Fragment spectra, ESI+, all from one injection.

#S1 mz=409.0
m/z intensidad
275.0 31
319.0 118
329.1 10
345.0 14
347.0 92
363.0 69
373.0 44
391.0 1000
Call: Reads as inorganic or metal-containing ion. This scan alone may not settle the call. Observed at 582 s. CE 35.

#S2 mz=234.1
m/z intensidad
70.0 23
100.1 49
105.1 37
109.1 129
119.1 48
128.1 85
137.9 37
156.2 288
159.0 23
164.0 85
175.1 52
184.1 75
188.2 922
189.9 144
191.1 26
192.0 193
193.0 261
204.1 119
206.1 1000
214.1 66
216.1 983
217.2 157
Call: Best ion formula, uncertain: C8H12NO7+. Another ion of the same compound would help confirm this. Observed at 597 s. CE 35.

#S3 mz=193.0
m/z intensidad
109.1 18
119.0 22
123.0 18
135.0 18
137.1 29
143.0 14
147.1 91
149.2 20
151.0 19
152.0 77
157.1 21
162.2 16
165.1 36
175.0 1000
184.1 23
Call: Best ion formula, uncertain: C6H9O7+. Another ion of the same compound would help confirm this. Observed at 598 s. CE 35.

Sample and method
Organisms in the study include: Solanum lycopersicum, Solanum peruvianum, Solanum pennellii, Solanum galapagense
Acquired on: LTQ-FT (Thermo Fisher Scientific)
Sample: tissue: fruit; organism: Solanum habrochaites; cultivar: LA1777
Dataset: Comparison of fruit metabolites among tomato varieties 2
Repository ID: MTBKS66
